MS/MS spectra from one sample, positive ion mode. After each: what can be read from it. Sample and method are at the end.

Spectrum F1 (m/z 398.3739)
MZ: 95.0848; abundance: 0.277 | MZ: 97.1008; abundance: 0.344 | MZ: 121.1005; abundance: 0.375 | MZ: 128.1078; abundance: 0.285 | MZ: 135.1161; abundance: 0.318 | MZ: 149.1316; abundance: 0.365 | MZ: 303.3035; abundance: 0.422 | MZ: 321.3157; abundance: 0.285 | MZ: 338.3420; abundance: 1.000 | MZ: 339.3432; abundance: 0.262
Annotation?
Ranked ion formulas (unconfirmed): C23H48N3O2+ (score 0.29, explains 95%). Fragments with one fitting formula: 128.1078 C7H14NO+, 121.1005 C9H13+, 97.1008 C7H13+. Retention 9.2 min.

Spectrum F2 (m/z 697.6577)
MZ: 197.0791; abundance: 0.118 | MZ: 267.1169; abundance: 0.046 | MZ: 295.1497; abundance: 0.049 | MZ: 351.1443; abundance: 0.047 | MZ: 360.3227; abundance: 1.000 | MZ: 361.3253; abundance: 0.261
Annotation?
Best ion formula, uncertain: C44H86N2NaO2+. Estimated probability 0.63. Retention 9.2 min.

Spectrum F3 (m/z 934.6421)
MZ: 259.1695; abundance: 0.308; id: C17H23O2+ | MZ: 415.1754; abundance: 0.910; id: C23H27O7+ | MZ: 416.1778; abundance: 0.262 | MZ: 471.2380; abundance: 0.808; id: C27H35O7+ | MZ: 472.2412; abundance: 0.302 | MZ: 527.3010; abundance: 1.000 | MZ: 528.3034; abundance: 0.294 | MZ: 581.2390; abundance: 0.416; id: C32H37O10+ | MZ: 637.3002; abundance: 0.486; id: C36H45O10+ | MZ: 693.3641; abundance: 0.267; id: C40H53O10+
What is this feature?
Best ion formula, uncertain: C56H88NO10+. This scan alone may not settle the call. Estimated probability 0.80. Retention 9.4 min.

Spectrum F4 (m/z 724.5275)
MZ: 119.0853; abundance: 0.136; id: C9H11+ | MZ: 121.1010; abundance: 0.138; id: C9H13+ | MZ: 123.0429; abundance: 0.122; id: C7H7O2+ | MZ: 133.0991; abundance: 0.107 | MZ: 203.1808; abundance: 0.101 | MZ: 279.2685; abundance: 0.136; id: C19H35O+ | MZ: 361.2730; abundance: 1.000; id: C23H37O3+ | MZ: 362.2780; abundance: 0.361 | MZ: 364.2608; abundance: 0.267 | MZ: 583.5115; abundance: 0.120; id: C39H67O3+
Annotation?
A weak lead: PE O-36:5, C41H74NO7P, [M+H]+. Estimated probability 0.52. Retention 9.6 min.

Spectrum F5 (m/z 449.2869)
MZ: 109.0633; abundance: 0.046 | MZ: 123.0414; abundance: 0.064; id: C5H8NaO2+ | MZ: 191.0667; abundance: 0.046; id: C9H12NaO3+ | MZ: 207.1365; abundance: 0.051 | MZ: 209.0762; abundance: 0.048; id: C9H14NaO4+ | MZ: 447.2727; abundance: 0.057 | MZ: 447.3465; abundance: 0.057 | MZ: 449.2870; abundance: 1.000; id: C24H42NaO6+ precursor
Which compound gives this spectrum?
[M+Na]+ of C24H42O6; best candidate, uncertain: CC(C)(C)CC(C)(C)c1ccc(OCCOCCOCCOCCOCCO)cc1. Another ion of the same compound would help confirm this. Estimated probability 0.54. Retention 9.8 min.

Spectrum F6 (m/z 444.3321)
MZ: 121.0638; abundance: 0.432; id: C8H9O+ | MZ: 123.0405; abundance: 0.521 | MZ: 133.0842; abundance: 0.199 | MZ: 137.0553; abundance: 0.231 | MZ: 165.0899; abundance: 0.404; id: C10H13O2+ | MZ: 197.0782; abundance: 0.211 | MZ: 233.1887; abundance: 0.337; id: C16H25O+ | MZ: 255.1142; abundance: 0.186 | MZ: 315.1769; abundance: 0.218; id: C16H27O6+ | MZ: 444.3362; abundance: 1.000
Which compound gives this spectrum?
Ion C24H46NO6+, likely [M+NH4]+ of C24H42O6; structure open. Estimated probability 0.93. Retention 10.3 min.
Possible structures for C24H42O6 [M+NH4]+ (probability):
CC(C)(C)CC(C)(C)c1ccc(OCCOCCOCCOCCOCCO)cc1 25%
CCCCCCCCc1ccc(OCCOCCOCCOCCOCCO)cc1 6%
something else 69%

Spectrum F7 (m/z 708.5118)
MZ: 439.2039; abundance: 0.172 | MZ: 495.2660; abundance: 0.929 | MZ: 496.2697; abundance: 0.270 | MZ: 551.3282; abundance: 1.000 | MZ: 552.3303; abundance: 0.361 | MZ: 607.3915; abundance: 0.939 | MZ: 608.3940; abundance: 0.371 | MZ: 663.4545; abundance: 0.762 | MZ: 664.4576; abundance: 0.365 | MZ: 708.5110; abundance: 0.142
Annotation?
Ranked ion formulas (unconfirmed): C37H75NO9P+ (score 0.08, explains 91%). Mass differences fit C2H7N to 663.4545. Retention 10.9 min.

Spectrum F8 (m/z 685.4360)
MZ: 497.2738; abundance: 0.006; id: C28H43NaO4P+ | MZ: 552.3307; abundance: 0.008 | MZ: 553.3341; abundance: 0.009 | MZ: 609.3994; abundance: 0.010 | MZ: 665.4560; abundance: 0.007 | MZ: 685.4354; abundance: 1.000; id: C42H63NaO4P+ precursor
What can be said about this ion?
Likely Tris(2,4-di-tert-butylphenyl)phosphate, CC(C)(C)c1ccc(OP(=O)(Oc2ccc(C(C)(C)C)cc2C(C)(C)C)Oc2ccc(C(C)(C)C)cc2C(C)(C)C)c(C(C)(C)C)c1 (C42H63O4P, [M+Na]+). Another ion of the same compound would help confirm this. Estimated probability 0.75. Retention 10.9 min.

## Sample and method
Organism: Homo sapiens
MS platform: maXis
Material: urine
Treatment: shipping simulation
Title: Urine Storage Study 5.16.22
